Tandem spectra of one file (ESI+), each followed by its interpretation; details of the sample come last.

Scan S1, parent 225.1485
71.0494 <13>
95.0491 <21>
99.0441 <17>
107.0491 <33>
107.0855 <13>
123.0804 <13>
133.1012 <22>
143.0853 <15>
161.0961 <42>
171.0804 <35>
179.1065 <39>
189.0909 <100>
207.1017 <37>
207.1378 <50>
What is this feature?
C13H21O3+; most likely C13H20O3 as [M+H]+. No structure assigned. Confidence 0.75. RT 191 s.
Peak assignments: 207.1378 C13H19O2+ (H2O lost) | 179.1065 C11H15O2+ (C2H6O lost) | 161.0961 C11H13O+ (C2H8O2 lost) | 143.0853 C11H11+ (C2H10O3 lost) | 133.1012 C10H13+ (C3H8O3 lost) | 123.0804 C8H11O+ (C5H10O2 lost) | 107.0855 C8H11+ (C5H10O3 lost) | 107.0491 C7H7O+ (C6H14O2 lost) | 99.0441 C5H7O2+ (C8H14O lost) | 95.0491 C6H7O+ (C7H14O2 lost) | 71.0494 C4H7O+ (C9H14O2 lost)

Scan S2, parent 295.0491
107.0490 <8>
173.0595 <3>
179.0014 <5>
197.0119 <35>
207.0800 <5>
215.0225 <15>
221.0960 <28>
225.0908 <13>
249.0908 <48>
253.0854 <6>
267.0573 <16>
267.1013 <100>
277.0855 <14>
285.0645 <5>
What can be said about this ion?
Probably not a sample metabolite as such: calcium adduct ion, CaC12H15O6+. Confidence 0.66. RT 207 s.

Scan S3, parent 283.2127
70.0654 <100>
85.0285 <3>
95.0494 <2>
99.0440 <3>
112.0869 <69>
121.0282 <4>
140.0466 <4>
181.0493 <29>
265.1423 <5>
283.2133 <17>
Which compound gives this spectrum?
Small ions: 112.0869 C5H10N3+, 70.0654 C4H8N+. Tentative formulas, best first: C14H27N4O2+ (65% of fragment height). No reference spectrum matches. RT 181 s.

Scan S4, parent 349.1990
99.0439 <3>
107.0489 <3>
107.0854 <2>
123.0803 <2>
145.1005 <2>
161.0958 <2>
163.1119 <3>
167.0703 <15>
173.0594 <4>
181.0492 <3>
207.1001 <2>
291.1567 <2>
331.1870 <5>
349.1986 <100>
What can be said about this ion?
Ion formula probably C18H30NaO5+. Another ion of the same compound would help confirm this. Confidence 0.67. RT 223 s.
Peak assignments: 349.1986 C18H30NaO5+ (precursor) | 331.1870 C18H28NaO4+ (H2O lost) | 291.1567 C15H24NaO4+ (C3H6O lost) | 207.1001 C10H16NaO3+ (C8H14O2 lost) | 181.0492 C9H9O4+ (C9H21NaO lost) | 173.0594 C11H9O2+ (C7H21NaO3 lost) | 167.0703 C9H11O3+ (C9H19NaO2 lost) | 163.1119 C11H15O+ (C7H15NaO4 lost) | 161.0958 C11H13O+ (C7H17NaO4 lost) | 145.1005 C11H13+ | 123.0803 C8H11O+ | 107.0854 C8H11+ | 107.0489 C7H7O+ | 99.0439 C5H7O2+

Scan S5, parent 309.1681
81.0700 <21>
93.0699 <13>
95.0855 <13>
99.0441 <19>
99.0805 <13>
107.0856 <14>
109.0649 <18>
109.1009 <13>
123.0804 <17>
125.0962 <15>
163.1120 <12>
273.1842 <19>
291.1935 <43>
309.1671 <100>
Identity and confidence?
Ion formula probably C15H26NaO5+. This scan alone may not settle the call. Confidence 0.70. RT 225 s.
Peak assignments: 309.1671 C15H26NaO5+ (precursor) | 163.1120 C11H15O+ (C4H11NaO4 lost) | 125.0962 C8H13O+ (C7H13NaO4 lost) | 123.0804 C8H11O+ (C7H15NaO4 lost) | 109.1009 C8H13+ | 109.0649 C7H9O+ | 107.0856 C8H11+ | 99.0805 C6H11O+ | 99.0441 C5H7O2+ | 95.0855 C7H11+ | 93.0699 C7H9+ | 81.0700 C6H9+

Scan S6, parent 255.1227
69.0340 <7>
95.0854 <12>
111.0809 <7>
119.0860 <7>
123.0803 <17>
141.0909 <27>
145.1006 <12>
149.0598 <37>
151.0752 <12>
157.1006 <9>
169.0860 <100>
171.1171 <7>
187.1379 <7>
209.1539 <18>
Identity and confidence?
C13H19O5+; most likely C13H18O5 as [M+H]+. No structure assigned. Confidence 0.83. RT 219 s.
Peak assignments: 169.0860 C9H13O3+ (C4H6O2 lost) | 157.1006 C12H13+ (CH6O5 lost) | 151.0752 C9H11O2+ (C4H8O3 lost) | 149.0598 C9H9O2+ (C4H10O3 lost) | 145.1006 C11H13+ (C2H6O5 lost) | 141.0909 C8H13O2+ (C5H6O3 lost) | 123.0803 C8H11O+ (C5H8O4 lost) | 119.0860 C9H11+ (C4H8O5 lost) | 111.0809 C7H11O+ (C6H8O4 lost) | 95.0854 C7H11+ (C6H8O5 lost) | 69.0340 C4H5O+ (C9H14O4 lost)

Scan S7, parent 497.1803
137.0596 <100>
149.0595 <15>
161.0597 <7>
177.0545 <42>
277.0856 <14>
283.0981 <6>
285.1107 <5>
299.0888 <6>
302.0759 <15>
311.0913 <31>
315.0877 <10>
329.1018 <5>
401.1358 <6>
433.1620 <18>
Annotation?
C27H29O9+; most likely C27H28O9 as [M+H]+. No structure assigned. Confidence 0.88. RT 224 s.
Peak assignments: 329.1018 C18H17O6+ (C9H12O3 lost) | 311.0913 C18H15O5+ (C9H14O4 lost) | 277.0856 C18H13O3+ | 177.0545 C10H9O3+ | 161.0597 C10H9O2+ | 149.0595 C9H9O2+ | 137.0596 C8H9O2+

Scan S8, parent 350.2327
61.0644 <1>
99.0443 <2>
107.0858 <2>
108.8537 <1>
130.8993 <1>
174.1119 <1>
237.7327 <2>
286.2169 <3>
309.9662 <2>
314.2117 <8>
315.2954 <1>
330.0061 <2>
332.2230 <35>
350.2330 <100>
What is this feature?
C20H32NO4+; most likely C20H31NO4 as [M+H]+. No structure assigned. Confidence 0.89. RT 220 s.
Peak assignments: 350.2330 C20H32NO4+ (precursor) | 332.2230 C20H30NO3+ (H2O lost) | 314.2117 C20H28NO2+ (2 H2O lost) | 286.2169 C19H28NO+ (CH2O2 + H2O lost) | 174.1119 C8H16NO3+ (C12H16O lost) | 107.0858 C8H11+ | 99.0443 C5H7O2+ | 61.0644 C3H9O+
Possible structures for C20H31NO4 [M+H]+ (probability): CC12CC3(CCC4C(C)(C(=O)O)CCCC4(C)C3CC1O)CC(=O)N2, p=10% | none of these, p=90%

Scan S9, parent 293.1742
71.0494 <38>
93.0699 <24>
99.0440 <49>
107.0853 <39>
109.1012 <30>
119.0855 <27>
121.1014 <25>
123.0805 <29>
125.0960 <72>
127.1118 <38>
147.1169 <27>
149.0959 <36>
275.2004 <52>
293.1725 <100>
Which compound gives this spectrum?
Neutral losses: C6H10O4 to 147.1169. Small ions: 149.0959 C10H13O+, 147.1169 C11H15+, 127.1118 C8H15O+, 125.0960 C8H13O+, 123.0805 C8H11O+, 121.1014 C9H13+, 119.0855 C9H11+, 109.1012 C8H13+, 107.0853 C8H11+, 99.0440 C5H7O2+, 93.0699 C7H9+, 71.0494 C4H7O+. No formula scored well. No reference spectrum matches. RT 212 s.

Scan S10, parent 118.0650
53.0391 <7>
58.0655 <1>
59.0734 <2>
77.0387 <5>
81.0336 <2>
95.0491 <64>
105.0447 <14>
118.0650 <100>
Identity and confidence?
Ion formula probably C8H8N+. RT 206 s.

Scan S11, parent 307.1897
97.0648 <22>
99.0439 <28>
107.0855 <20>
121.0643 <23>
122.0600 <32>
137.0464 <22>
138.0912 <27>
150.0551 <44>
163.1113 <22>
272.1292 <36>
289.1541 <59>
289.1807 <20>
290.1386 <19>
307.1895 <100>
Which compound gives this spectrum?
The ion is C18H27O4+. This scan alone may not settle the call. Confidence 0.97. RT 212 s.
Peak assignments: 307.1895 C18H27O4+ (precursor) | 289.1807 C18H25O3+ (H2O lost) | 163.1113 C11H15O+ (C7H12O3 lost) | 121.0643 C8H9O+ (C10H18O3 lost) | 107.0855 C8H11+ | 99.0439 C5H7O2+ | 97.0648 C6H9O+

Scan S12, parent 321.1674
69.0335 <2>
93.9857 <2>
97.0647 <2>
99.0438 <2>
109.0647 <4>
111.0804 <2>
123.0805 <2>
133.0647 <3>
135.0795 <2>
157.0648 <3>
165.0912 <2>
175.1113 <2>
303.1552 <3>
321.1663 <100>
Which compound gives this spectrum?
Ion formula probably C16H26NaO5+. Another ion of the same compound would help confirm this. Confidence 0.88. RT 200 s.
Peak assignments: 321.1663 C16H26NaO5+ (precursor) | 175.1113 C12H15O+ (C4H11NaO4 lost) | 165.0912 C10H13O2+ (C6H13NaO3 lost) | 157.0648 C11H9O+ (C5H17NaO4 lost) | 135.0795 C9H11O+ (C7H15NaO4 lost) | 133.0647 C9H9O+ (C7H17NaO4 lost) | 123.0805 C8H11O+ (C8H15NaO4 lost) | 111.0804 C7H11O+ | 109.0647 C7H9O+ | 99.0438 C5H7O2+ | 97.0647 C6H9O+ | 69.0335 C4H5O+

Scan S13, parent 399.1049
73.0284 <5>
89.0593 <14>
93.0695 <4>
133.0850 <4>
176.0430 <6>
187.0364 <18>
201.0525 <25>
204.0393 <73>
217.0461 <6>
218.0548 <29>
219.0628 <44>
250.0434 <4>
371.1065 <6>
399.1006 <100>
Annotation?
Small ions: 93.0695 C7H9+, 89.0593 C4H9O2+, 73.0284 C3H5O2+. No formula scored well. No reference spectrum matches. RT 221 s.

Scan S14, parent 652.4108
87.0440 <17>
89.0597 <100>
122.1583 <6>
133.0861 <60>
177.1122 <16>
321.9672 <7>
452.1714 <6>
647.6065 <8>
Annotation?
[M+NH4]+ of C28H58O15, probably HO-PEG14-OH, OCCOCCOCCOCCOCCOCCOCCOCCOCCOCCOCCOCCOCCOCCO. Class: Organooxygen compounds. Confidence 0.85. RT 189 s.
Peak assignments: 177.1122 C8H17O4+ from *CCOCCOCCOCCO | 133.0861 C6H13O3+ from *CCOCCOCCO | 89.0597 C4H9O2+ from *CCOCCO | 87.0440 C4H7O2+
Possible structures for C28H58O15 [M+NH4]+ (probability): HO-PEG14-OH, OCCOCCOCCOCCOCCOCCOCCOCCOCCOCCOCCOCCOCCOCCO, p=85% | none of these, p=15%

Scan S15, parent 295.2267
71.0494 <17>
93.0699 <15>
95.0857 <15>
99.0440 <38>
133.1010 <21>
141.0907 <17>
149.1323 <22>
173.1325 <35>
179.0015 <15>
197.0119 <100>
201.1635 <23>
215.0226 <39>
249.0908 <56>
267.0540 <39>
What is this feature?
C18H31O3+; most likely C18H30O3 as [M+H]+. No structure assigned. Some main peaks are unassigned, so the spectrum may be mixed. RT 204 s.

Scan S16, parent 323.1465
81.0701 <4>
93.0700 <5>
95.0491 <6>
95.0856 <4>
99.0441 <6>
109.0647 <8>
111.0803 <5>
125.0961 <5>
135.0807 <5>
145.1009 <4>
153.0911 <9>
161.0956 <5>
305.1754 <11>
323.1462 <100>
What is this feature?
Small ions: 161.0956 C11H13O+, 153.0911 C9H13O2+, 145.1009 C11H13+, 135.0807 C9H11O+, 125.0961 C8H13O+, 111.0803 C7H11O+, 109.0647 C7H9O+, 99.0441 C5H7O2+, 95.0856 C7H11+, 95.0491 C6H7O+, 93.0700 C7H9+, 81.0701 C6H9+. No formula scored well. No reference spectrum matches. RT 223 s.

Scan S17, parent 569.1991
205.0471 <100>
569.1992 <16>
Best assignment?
Ion formula probably C28H34NaO11+. Confidence 0.81. RT 177 s.
Peak assignments: 569.1992 C28H34NaO11+ (precursor) | 205.0471 C9H10NaO4+

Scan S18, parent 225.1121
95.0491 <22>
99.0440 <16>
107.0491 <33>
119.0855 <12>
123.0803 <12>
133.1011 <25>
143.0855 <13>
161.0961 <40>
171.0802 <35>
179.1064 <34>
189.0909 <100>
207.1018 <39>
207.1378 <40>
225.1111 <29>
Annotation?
C12H17O4+; most likely C12H16O4 as [M+H]+. No structure assigned. Confidence 0.82. RT 192 s.
Peak assignments: 225.1111 C12H17O4+ (precursor) | 207.1018 C12H15O3+ (H2O lost) | 189.0909 C12H13O2+ (2 H2O lost) | 179.1064 C11H15O2+ (CH2O2 lost) | 171.0802 C12H11O+ (3 H2O lost) | 161.0961 C11H13O+ (CH2O2 + H2O lost) | 143.0855 C11H11+ (CH6O4 lost) | 133.1011 C10H13+ (C2H4O4 lost) | 123.0803 C8H11O+ (C4H6O3 lost) | 119.0855 C9H11+ (C3H6O4 lost) | 107.0491 C7H7O+ (C5H10O3 lost) | 99.0440 C5H7O2+ (C7H10O2 lost) | 95.0491 C6H7O+ (C6H10O3 lost)

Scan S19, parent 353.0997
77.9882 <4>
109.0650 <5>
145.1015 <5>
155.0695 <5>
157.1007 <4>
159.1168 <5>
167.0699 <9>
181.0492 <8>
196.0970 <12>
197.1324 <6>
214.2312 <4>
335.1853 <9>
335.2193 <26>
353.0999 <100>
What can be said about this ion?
The ion is C18H18NaO6+. Another ion of the same compound would help confirm this. RT 208 s.

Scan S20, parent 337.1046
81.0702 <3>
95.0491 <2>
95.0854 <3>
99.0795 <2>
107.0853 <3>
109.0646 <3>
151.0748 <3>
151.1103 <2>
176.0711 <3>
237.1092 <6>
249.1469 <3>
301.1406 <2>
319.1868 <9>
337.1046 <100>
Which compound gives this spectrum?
Ion formula probably C18H18NaO5+. This scan alone may not settle the call. RT 211 s.

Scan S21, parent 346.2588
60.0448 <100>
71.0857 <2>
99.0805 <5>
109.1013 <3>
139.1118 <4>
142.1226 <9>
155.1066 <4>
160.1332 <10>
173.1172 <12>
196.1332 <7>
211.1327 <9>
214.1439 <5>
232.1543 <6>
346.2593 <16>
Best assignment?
Ion formula probably C18H36NO5+. This scan alone may not settle the call. Confidence 0.83. RT 226 s.
Peak assignments: 346.2593 C18H36NO5+ (precursor) | 232.1543 C11H22NO4+ (C7H14O lost) | 214.1439 C11H20NO3+ (C7H16O2 lost) | 173.1172 C9H17O3+ (C9H19NO2 lost) | 160.1332 C8H18NO2+ (C10H18O3 lost) | 155.1066 C9H15O2+ (C9H21NO3 lost) | 142.1226 C8H16NO+ | 139.1118 C9H15O+ | 99.0805 C6H11O+ | 60.0448 C2H6NO+

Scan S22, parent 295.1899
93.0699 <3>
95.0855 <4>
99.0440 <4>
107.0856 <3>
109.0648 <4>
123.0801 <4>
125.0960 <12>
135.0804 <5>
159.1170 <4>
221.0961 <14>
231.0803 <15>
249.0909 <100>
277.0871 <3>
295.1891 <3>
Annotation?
The ion is C17H27O4+. This scan alone may not settle the call. Some main peaks are unassigned, so the spectrum may be mixed. RT 200 s.

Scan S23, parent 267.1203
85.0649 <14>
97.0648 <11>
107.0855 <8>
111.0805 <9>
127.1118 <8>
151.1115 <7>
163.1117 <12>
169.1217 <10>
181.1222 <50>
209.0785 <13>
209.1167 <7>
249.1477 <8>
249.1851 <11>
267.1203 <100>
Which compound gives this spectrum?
C12H20NaO5+; most likely C12H20O5 as [M+Na]+. No structure assigned. This scan alone may not settle the call. Confidence 0.70. RT 203 s.
Peak assignments: 267.1203 C12H20NaO5+ (precursor) | 209.1167 C12H17O3+ (H3NaO2 lost) | 209.0785 C9H14NaO4+ (C3H6O lost) | 181.1222 C11H17O2+ (CH3NaO3 lost) | 169.1217 C10H17O2+ (C2H3NaO3 lost) | 163.1117 C11H15O+ (CH5NaO4 lost) | 151.1115 C10H15O+ (C2H5NaO4 lost) | 127.1118 C8H15O+ (C4H5NaO4 lost) | 111.0805 C7H11O+ (C5H9NaO4 lost) | 107.0855 C8H11+ (C4H9NaO5 lost) | 97.0648 C6H9O+ (C6H11NaO4 lost) | 85.0649 C5H9O+ (C7H11NaO4 lost)

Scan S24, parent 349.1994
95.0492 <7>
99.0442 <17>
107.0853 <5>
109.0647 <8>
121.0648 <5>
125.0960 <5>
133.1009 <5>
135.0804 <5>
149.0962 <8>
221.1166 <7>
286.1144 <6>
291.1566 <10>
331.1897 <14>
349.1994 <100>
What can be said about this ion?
Ion formula probably C20H29O5+. This scan alone may not settle the call. Confidence 0.82. RT 200 s.
Peak assignments: 349.1994 C20H29O5+ (precursor) | 331.1897 C20H27O4+ (H2O lost) | 221.1166 C13H17O3+ (C7H12O2 lost) | 149.0962 C10H13O+ | 135.0804 C9H11O+ | 133.1009 C10H13+ | 125.0960 C8H13O+ | 121.0648 C8H9O+ | 109.0647 C7H9O+ | 107.0853 C8H11+ | 99.0442 C5H7O2+ | 95.0492 C6H7O+

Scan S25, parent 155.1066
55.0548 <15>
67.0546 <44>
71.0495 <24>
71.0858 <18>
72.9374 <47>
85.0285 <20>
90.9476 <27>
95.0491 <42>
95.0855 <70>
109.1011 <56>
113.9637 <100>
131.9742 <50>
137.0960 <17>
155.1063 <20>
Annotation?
C9H15O2+; most likely C9H14O2 as [M+H]+. No structure assigned. Confidence 0.82. RT 226 s.
Peak assignments: 155.1063 C9H15O2+ (precursor) | 137.0960 C9H13O+ (H2O lost) | 109.1011 C8H13+ (CH2O2 lost) | 95.0855 C7H11+ (C2H4O2 lost) | 95.0491 C6H7O+ (C3H8O lost) | 85.0285 C4H5O2+ (C5H10 lost) | 71.0858 C5H11+ (C4H4O2 lost) | 71.0495 C4H7O+ (C5H8O lost) | 67.0546 C5H7+ (C4H8O2 lost) | 55.0548 C4H7+ (C5H8O2 lost)
Possible structures for C9H14O2 [M+H]+ (probability): 4-Oxo-2-nonenal, CCCCCC(=O)C=CC=O, p=8% | 5-pentyl-3H-furan-2-one, CCCCCC1=CCC(=O)O1, p=8% | 2-propan-2-ylcyclohexane-1,4-dione, CC(C)C1CC(=O)CCC1=O, p=3% | none of these, p=81%

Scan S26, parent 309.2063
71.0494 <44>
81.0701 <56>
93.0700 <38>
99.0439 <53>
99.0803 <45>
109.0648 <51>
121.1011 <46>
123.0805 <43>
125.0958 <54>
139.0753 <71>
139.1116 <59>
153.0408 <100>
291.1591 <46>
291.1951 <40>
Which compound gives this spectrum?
The ion is C18H29O4+. Confidence 1.00. RT 210 s.
Peak assignments: 291.1951 C18H27O3+ (H2O lost) | 139.1116 C9H15O+ (C9H14O3 lost) | 139.0753 C8H11O2+ (C10H18O2 lost) | 125.0958 C8H13O+ (C10H16O3 lost) | 123.0805 C8H11O+ (C10H18O3 lost) | 121.1011 C9H13+ (C9H16O4 lost) | 109.0648 C7H9O+ | 99.0803 C6H11O+ | 99.0439 C5H7O2+ | 93.0700 C7H9+ | 81.0701 C6H9+ | 71.0494 C4H7O+

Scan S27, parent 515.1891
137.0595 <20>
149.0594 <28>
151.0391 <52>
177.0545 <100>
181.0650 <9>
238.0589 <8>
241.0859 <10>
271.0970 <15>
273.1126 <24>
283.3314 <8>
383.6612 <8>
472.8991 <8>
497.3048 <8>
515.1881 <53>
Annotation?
C27H31O10+; most likely C27H30O10 as [M+H]+. No structure assigned. Confidence 0.78. RT 188 s.
Peak assignments: 515.1881 C27H31O10+ (precursor) | 273.1126 C16H17O4+ | 271.0970 C16H15O4+ | 241.0859 C15H13O3+ | 181.0650 C13H9O+ | 177.0545 C10H9O3+ | 151.0391 C8H7O3+ | 149.0594 C9H9O2+ | 137.0595 C8H9O2+
Possible structures for C27H30O10 [M+H]+ (probability): COc1cc(C(CO)C(=O)c2ccc(OC(CO)C(O)c3ccc(O)c(OC)c3)c(OC)c2)ccc1O, p=34% | none of these, p=66%

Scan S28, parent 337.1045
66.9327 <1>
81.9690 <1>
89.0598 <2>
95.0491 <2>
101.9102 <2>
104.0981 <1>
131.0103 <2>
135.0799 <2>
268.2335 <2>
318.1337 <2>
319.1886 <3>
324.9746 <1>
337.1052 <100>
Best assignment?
Ion formula probably C18H18NaO5+. This scan alone may not settle the call. RT 188 s.

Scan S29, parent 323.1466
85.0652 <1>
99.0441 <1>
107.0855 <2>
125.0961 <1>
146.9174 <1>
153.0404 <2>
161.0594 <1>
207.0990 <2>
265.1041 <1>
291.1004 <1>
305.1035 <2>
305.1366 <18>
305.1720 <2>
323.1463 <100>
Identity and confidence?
Ion formula probably C15H24NaO6+. Confidence 0.86. RT 179 s.
Peak assignments: 323.1463 C15H24NaO6+ (precursor) | 305.1366 C15H22NaO5+ (H2O lost) | 265.1041 C12H18NaO5+ (C3H6O lost) | 207.0990 C10H16NaO3+ (C5H8O3 lost) | 161.0594 C10H9O2+ (C5H15NaO4 lost) | 125.0961 C8H13O+ (C7H11NaO5 lost) | 107.0855 C8H11+ | 99.0441 C5H7O2+ | 85.0652 C5H9O+

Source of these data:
Source given for the study: environmental samples
Instrument: Q Exactive
Study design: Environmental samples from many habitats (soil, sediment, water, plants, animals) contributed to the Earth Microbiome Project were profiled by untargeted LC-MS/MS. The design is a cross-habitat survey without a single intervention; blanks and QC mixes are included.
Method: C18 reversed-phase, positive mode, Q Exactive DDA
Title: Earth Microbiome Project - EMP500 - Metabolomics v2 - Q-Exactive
